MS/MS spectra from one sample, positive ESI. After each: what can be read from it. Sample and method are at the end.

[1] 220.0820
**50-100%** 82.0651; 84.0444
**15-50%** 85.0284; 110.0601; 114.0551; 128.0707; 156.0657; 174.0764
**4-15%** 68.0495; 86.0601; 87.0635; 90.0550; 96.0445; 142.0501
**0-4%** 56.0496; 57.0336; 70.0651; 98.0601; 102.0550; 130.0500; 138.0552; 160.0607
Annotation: [M+H]+ of C8H13NO6; best candidate, uncertain: 2-(1-carboxyethylamino)pentanedioic acid, CC(NC(CCC(=O)O)C(=O)O)C(=O)O. Elutes at 0.8 min.
Peak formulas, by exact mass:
  68.0495 = C4H6N+ loss of C4H8O6
  82.0651 = C5H8N+ loss of C3H6O6
  84.0444 = C4H6NO+ loss of C4H8O5
  85.0284 = C4H5O2+ loss of C4H9NO4
  86.0601 = C4H8NO+ loss of C4H6O5
  90.0550 = C3H8NO2+ loss of C5H6O4
  96.0445 = C5H6NO+ loss of C3H8O5
  110.0601 = C6H8NO+ loss of C2H6O5
  114.0551 = C5H8NO2+ loss of C3H6O4
  128.0707 = C6H10NO2+ loss of C2H4O4
  142.0501 = C6H8NO3+ loss of C2H6O3
  156.0657 = C7H10NO3+ loss of CH2O2 + H2O
  174.0764 = C7H12NO4+ loss of CH2O2
Chance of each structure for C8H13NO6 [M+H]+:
  0.56 2-(1-carboxyethylamino)pentanedioic acid, CC(NC(CCC(=O)O)C(=O)O)C(=O)O
  0.44 other

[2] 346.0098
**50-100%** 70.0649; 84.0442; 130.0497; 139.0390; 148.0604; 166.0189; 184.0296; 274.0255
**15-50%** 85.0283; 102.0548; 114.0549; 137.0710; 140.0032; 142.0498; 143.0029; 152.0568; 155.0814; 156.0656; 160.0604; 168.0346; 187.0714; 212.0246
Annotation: Probably not a sample metabolite as such: iron adduct ion, FeC10H14N2O8+. This scan alone may not settle the call. Elutes at 0.8 min.

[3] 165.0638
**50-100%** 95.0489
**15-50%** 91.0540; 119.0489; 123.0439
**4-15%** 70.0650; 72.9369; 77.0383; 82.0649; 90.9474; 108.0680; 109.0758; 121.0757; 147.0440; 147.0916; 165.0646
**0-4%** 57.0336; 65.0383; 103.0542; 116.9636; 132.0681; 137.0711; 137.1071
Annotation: Small ions: 123.0439 C7H7O2+, 121.0757 C7H9N2+, 109.0758 C6H9N2+, 95.0489 C6H7O+, 91.0540 C7H7+, 82.0649 C5H8N+, 77.0383 C6H5+. Possible markers: 91.0540 (benzyl or tropylium). Elutes at 0.9 min.

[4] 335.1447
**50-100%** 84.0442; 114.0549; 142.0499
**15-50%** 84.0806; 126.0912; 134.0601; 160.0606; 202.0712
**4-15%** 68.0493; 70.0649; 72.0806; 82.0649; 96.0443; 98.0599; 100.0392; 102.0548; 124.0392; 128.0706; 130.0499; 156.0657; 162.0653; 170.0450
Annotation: Ion C13H23N2O8+, likely [M+H]+ of C13H22N2O8; structure open. Elutes at 0.9 min.
Peak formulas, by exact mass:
  68.0493 = C4H6N+
  70.0649 = C4H8N+
  72.0806 = C4H10N+
  82.0649 = C5H8N+
  84.0442 = C4H6NO+
  84.0806 = C5H10N+
  96.0443 = C5H6NO+
  98.0599 = C5H8NO+
  100.0392 = C4H6NO2+
  102.0548 = C4H8NO2+
  114.0549 = C5H8NO2+
  124.0392 = C6H6NO2+
  126.0912 = C7H12NO+
  128.0706 = C6H10NO2+
  130.0499 = C5H8NO3+
  134.0601 = C8H8NO+
  142.0499 = C6H8NO3+ loss of C7H15NO5
  156.0657 = C7H10NO3+ loss of C6H13NO5
  160.0606 = C6H10NO4+ loss of C7H13NO4
  170.0450 = C7H8NO4+ loss of C6H15NO4
  202.0712 = C8H12NO5+ loss of C5H11NO3
Chance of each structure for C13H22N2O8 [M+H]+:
  0.16 5,7-Di-N-acetyl-legionaminic acid, CC(=O)NC(C(C)O)C1OC(O)(C(=O)O)CC(O)C1NC(C)=O
  0.84 other

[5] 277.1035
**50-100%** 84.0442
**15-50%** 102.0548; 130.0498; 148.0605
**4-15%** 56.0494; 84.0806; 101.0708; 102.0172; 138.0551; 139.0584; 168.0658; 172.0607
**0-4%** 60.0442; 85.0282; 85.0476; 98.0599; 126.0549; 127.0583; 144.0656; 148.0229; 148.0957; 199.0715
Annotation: Tentatively Glu-glu, NC(CCC(=O)O)C(=O)NC(CCC(=O)O)C(=O)O or a related isomer (C10H16N2O7, [M+H]+). Elutes at 0.9 min.
Peak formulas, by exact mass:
  56.0494 = C3H6N+
  84.0442 = C4H6NO+ loss of C6H11NO6
  84.0806 = C5H10N+ loss of C5H7NO7
  101.0708 = C4H9N2O+ loss of C6H8O6
  102.0548 = C4H8NO2+ loss of C6H9NO5
  130.0498 = C5H8NO3+ loss of C5H9NO4
  138.0551 = C7H8NO2+ loss of C3H9NO5
  148.0605 = C5H10NO4+ loss of C5H7NO3
  168.0658 = C8H10NO3+ loss of C2H7NO4
  172.0607 = C7H10NO4+ loss of C3H7NO3
Chance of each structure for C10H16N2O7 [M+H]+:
  0.66 Glu-glu, NC(CCC(=O)O)C(=O)NC(CCC(=O)O)C(=O)O
  0.07 .gamma.-Glutamyl-L-glutamic Acid, NC(CCC(=O)NC(CCC(=O)O)C(=O)O)C(=O)O
  0.27 other

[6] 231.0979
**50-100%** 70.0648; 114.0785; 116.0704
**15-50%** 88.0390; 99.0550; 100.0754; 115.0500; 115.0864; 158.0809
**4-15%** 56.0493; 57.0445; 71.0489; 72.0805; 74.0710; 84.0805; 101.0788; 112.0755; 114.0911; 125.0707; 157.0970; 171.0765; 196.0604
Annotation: Ion C9H15N2O5+, likely [M+H]+ of C9H14N2O5; structure open. Class: Carboxylic acids and derivatives. Elutes at 0.9 min.
Peak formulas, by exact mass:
  56.0493 = C3H6N+ loss of C6H9NO5
  57.0445 = C2H5N2+ loss of C7H10O5
  70.0648 = C4H8N+ loss of C5H7NO5
  71.0489 = C4H7O+ loss of C5H8N2O4
  72.0805 = C4H10N+ loss of C5H5NO5
  84.0805 = C5H10N+ loss of C4H5NO5
  88.0390 = C3H6NO2+ loss of C6H9NO3
  99.0550 = C4H7N2O+ loss of C5H8O4
  100.0754 = C5H10NO+ loss of C4H5NO4
  112.0755 = C6H10NO+ loss of C3H5NO4
  114.0911 = C6H12NO+ loss of C3H3NO4
  115.0500 = C4H7N2O2+ loss of C5H8O3
  115.0864 = C5H11N2O+ loss of C4H4O4
  116.0704 = C5H10NO2+ loss of C4H5NO3
  125.0707 = C6H9N2O+ loss of C3H6O4
  157.0970 = C7H13N2O2+ loss of C2H2O3
  158.0809 = C7H12NO3+ loss of C2H3NO2
  171.0765 = C7H11N2O3+ loss of C2H4O2
  196.0604 = C9H10NO4+ loss of H2O + NH3
Chance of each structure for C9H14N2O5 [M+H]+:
  0.18 Aspartyl-proline, NC(CC(=O)O)C(=O)N1CCCC1C(=O)O
  0.82 other

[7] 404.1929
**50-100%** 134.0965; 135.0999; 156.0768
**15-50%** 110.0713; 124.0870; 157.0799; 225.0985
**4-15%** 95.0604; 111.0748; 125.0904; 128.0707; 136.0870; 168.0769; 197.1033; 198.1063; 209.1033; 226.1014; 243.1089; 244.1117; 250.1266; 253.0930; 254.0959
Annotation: Tentatively CNC(Cc1ccccc1)C(=O)NC(CNC(Cc1c[nH]cn1)C(=O)O)C(=O)O or a related isomer (C19H25N5O5, [M+H]+). Elutes at 0.9 min.
Peak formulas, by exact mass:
  95.0604 = C5H7N2+
  110.0713 = C5H8N3+
  124.0870 = C6H10N3+
  128.0707 = C6H10NO2+
  134.0965 = C9H12N+
  136.0870 = C7H10N3+
  156.0768 = C6H10N3O2+
  168.0769 = C7H10N3O2+
  197.1033 = C8H13N4O2+
  209.1033 = C9H13N4O2+ loss of C10H13NO3
  225.0985 = C9H13N4O3+ loss of C10H13NO2
  243.1089 = C9H15N4O4+ loss of C10H11NO
  253.0930 = C10H13N4O4+ loss of C9H13NO
Chance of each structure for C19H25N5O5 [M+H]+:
  0.62 CNC(Cc1ccccc1)C(=O)NC(CNC(Cc1c[nH]cn1)C(=O)O)C(=O)O
  0.38 other

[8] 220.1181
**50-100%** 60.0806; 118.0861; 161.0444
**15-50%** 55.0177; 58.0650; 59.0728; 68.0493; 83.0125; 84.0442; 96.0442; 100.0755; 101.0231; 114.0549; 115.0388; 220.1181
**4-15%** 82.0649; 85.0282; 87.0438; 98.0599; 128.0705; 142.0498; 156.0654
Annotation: Ion C9H18NO5+, likely [M+H]+ of C9H17NO5; structure open. Elutes at 0.9 min.
Peak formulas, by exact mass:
  55.0177 = C3H3O+ loss of C6H15NO4
  58.0650 = C3H8N+ loss of C6H10O5
  60.0806 = C3H10N+ loss of C6H8O5
  68.0493 = C4H6N+ loss of C5H12O5
  82.0649 = C5H8N+ loss of C4H10O5
  83.0125 = C4H3O2+ loss of C5H15NO3
  84.0442 = C4H6NO+ loss of C5H12O4
  85.0282 = C4H5O2+ loss of C5H13NO3
  87.0438 = C4H7O2+ loss of C5H11NO3
  96.0442 = C5H6NO+ loss of C4H12O4
  98.0599 = C5H8NO+ loss of C4H10O4
  100.0755 = C5H10NO+ loss of C4H8O4
  101.0231 = C4H5O3+ loss of C5H13NO2
  114.0549 = C5H8NO2+ loss of C4H10O3
  115.0388 = C5H7O3+ loss of C4H11NO2
  118.0861 = C5H12NO2+ loss of C4H6O3
  128.0705 = C6H10NO2+ loss of C3H8O3
  142.0498 = C6H8NO3+ loss of C3H10O2
  156.0654 = C7H10NO3+ loss of C2H8O2
  161.0444 = C6H9O5+ loss of C3H9N
  220.1181 = C9H18NO5+ (precursor)

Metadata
Organism or sample type: Amycolatopsis japonicum
MS platform: Orbitrap ID-X
Preparation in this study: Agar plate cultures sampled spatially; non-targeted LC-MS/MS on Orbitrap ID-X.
This injection: setting: agar plate
Dataset: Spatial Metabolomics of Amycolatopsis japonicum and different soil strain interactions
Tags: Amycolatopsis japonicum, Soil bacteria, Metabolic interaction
